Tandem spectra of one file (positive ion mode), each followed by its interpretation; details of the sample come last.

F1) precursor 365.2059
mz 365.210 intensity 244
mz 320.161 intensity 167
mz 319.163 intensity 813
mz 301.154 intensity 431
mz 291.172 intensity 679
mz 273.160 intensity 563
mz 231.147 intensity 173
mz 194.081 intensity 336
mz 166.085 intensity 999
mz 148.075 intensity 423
Tentative composition C19H29N2O5+. Confidence 0.75. Observed at 3.0 min.
Peaks:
365.210: C19H29N2O5+ precursor
320.161: C18H24O5+•
301.154: C17H21N2O3+
291.172: C16H23N2O3+
273.160: C16H21N2O2+
194.081: C10H12NO3+
166.085: C9H12NO2+
148.075: C9H10NO+

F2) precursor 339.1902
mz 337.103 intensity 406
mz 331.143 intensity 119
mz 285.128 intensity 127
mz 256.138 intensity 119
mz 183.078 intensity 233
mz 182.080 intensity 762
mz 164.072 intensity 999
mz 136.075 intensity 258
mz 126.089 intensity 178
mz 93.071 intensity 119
Tentative composition C17H27N2O5+. This scan alone may not settle the call. Observed at 2.7 min.

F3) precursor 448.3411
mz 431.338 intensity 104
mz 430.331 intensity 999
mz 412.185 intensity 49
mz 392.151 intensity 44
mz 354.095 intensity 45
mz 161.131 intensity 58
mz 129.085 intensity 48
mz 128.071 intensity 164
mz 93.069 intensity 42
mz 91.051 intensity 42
Tentative composition C27H46NO4+. Class: Steroids and steroid derivatives. Confidence 0.86. Observed at 2.9 min.
Peaks:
431.338: C27H45NO3+•
430.331: C27H44NO3+
161.131: C12H17+
128.071: C6H10NO2+
93.069: C7H9+

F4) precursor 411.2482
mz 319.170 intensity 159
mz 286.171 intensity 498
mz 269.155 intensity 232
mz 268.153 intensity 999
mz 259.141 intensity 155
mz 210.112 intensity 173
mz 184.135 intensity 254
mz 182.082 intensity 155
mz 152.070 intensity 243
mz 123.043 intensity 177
Tentative composition C21H35N2O6+. This scan alone may not settle the call. Observed at 2.9 min.

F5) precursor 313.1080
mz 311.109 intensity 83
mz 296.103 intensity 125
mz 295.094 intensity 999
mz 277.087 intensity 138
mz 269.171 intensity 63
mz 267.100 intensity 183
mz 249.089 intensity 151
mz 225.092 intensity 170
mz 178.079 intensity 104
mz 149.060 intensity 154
Ion C18H17O5+, likely [M+H]+ of C18H16O5; structure open. Confidence 0.80. Observed at 2.7 min.
Peaks:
296.103: C18H16O4+•
295.094: C18H15O4+
277.087: C18H13O3+
267.100: C17H15O3+
249.089: C17H13O2+
149.060: C9H9O2+

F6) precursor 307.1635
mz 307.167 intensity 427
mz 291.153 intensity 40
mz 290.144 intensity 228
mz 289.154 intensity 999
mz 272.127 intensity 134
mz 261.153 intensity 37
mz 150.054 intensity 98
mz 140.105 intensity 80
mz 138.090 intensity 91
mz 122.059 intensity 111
Ion C16H23N2O4+, likely [M+H]+ of C16H22N2O4; structure open. This scan alone may not settle the call. Confidence 0.72. Observed at 2.8 min.
Peaks:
307.167: C16H23N2O4+ precursor
289.154: C16H21N2O3+
272.127: C16H18NO3+
150.054: C8H8NO2+

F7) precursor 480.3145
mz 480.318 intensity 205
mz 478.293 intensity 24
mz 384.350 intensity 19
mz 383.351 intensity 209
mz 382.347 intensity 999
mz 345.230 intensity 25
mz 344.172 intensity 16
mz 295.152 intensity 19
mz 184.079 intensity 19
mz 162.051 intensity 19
Ion C27H46NO4S+, likely [M+H]+ of C27H45NO4S; structure open. Class: Steroids and steroid derivatives. Confidence 0.76. Observed at 3.0 min.
Peaks:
480.318: C27H46NO4S+ precursor
382.347: C27H44N+

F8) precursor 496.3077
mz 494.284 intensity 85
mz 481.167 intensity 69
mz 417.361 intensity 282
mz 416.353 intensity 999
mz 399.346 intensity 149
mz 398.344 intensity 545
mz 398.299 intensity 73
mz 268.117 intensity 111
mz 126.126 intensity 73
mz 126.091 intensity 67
Tentative composition C27H46NO5S+. Class: Steroids and steroid derivatives. Confidence 0.58. Observed at 2.9 min.
Peaks:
416.353: C27H46NO2+
398.344: C27H44NO+
268.117: C13H18NO5+
126.091: C7H12NO+

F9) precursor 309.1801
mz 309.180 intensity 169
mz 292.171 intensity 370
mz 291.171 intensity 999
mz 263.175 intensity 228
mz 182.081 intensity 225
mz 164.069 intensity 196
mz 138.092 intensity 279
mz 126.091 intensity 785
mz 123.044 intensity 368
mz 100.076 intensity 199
Tentative composition C16H25N2O4+. Confidence 0.56. Observed at 2.6 min.
Peaks:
309.180: C16H25N2O4+ precursor
291.171: C16H23N2O3+
263.175: C15H23N2O2+
182.081: C9H12NO3+
138.092: C8H12NO+
126.091: C7H12NO+
123.044: C7H7O2+
100.076: C5H10NO+

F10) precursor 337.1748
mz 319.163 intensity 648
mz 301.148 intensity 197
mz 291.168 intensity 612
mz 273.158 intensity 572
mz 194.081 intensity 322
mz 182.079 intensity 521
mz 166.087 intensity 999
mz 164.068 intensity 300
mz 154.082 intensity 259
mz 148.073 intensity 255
Ion C17H25N2O5+, likely [M+H]+ of C17H24N2O5; structure open. Class: Carboxylic acids and derivatives. This scan alone may not settle the call. Confidence 0.80. Observed at 2.7 min.
Peaks:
319.163: C17H23N2O4+
273.158: C16H21N2O2+
194.081: C10H12NO3+
166.087: C9H12NO2+
Candidates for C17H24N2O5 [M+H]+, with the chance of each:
CC(=O)NC(CC(C)C)C(=O)NC(Cc1ccc(O)cc1)C(=O)O (in silico), p=0.07
COC(=O)C(CC(C)C)NC(=O)C(Cc1ccc(O)cc1)NC=O, p=0.05
other, p=0.88

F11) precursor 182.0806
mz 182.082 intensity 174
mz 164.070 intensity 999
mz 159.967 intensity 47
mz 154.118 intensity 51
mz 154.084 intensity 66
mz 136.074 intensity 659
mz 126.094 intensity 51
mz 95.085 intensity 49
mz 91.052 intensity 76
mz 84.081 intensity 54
Ion C9H12NO3+, likely [M+H]+ of C9H11NO3; structure open. This scan alone may not settle the call. Confidence 0.73. Observed at 2.6 min.
Peaks:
182.082: C9H12NO3+ precursor
164.070: C9H10NO2+
95.085: C7H11+
84.081: C5H10N+

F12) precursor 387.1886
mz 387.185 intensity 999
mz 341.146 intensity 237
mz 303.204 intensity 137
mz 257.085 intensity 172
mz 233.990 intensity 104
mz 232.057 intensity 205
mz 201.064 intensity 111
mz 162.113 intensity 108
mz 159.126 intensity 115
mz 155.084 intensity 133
Losses from the precursor: C2H6O to 341.146. Observed at 2.9 min.

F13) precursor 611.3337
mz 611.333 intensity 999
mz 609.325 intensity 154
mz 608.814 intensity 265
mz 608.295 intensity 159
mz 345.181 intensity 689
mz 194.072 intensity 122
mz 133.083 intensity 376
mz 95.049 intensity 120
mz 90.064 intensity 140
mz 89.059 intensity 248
By mass alone: 89.059 C4H9O2+. Often a marker: 89.059 (polyethylene glycol unit); isomers are possible. Observed at 2.7 min.

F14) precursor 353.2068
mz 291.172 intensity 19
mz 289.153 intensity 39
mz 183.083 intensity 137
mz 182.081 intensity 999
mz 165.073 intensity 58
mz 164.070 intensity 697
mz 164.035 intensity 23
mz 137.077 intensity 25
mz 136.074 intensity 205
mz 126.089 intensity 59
Tentative composition C18H29N2O5+. Confidence 0.71. Observed at 2.8 min.
Peaks:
182.081: C9H12NO3+
164.070: C9H10NO2+

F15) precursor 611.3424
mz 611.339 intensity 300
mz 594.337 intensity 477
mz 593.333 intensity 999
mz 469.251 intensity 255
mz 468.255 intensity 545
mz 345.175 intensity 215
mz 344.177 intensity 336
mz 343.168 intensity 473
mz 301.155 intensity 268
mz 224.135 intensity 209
Ion C33H47N4O7+, likely [M+H]+ of C33H46N4O7; structure open. Class: Tetrapyrroles and derivatives. This scan alone may not settle the call. Confidence 0.86. Observed at 2.8 min.
Peaks:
611.339: C33H47N4O7+ precursor
593.333: C33H45N4O6+
469.251: C30H33N2O3+
468.255: C31H34NO3+
345.175: C14H25N4O6+
344.177: C22H22N3O+
343.168: C24H23O2+
301.155: C17H21N2O3+
Candidates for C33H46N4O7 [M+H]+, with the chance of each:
CCC1C(C=C2NC(Cc3[nH]c(CC4NC(=O)C(C(C)O)=C4C)c(C)c3CCC(=O)O)=C(CCC(=O)O)C2C)NC(=O)C1C, p=0.06
CC=C1C(O)NC(Cc2[nH]c(C=c3[nH]c(=C(O)C4NC(=O)C(C)C4CC)c(C)c3CCC(=O)O)c(CCC(=O)O)c2C)C1C, p=0.04
other, p=0.90
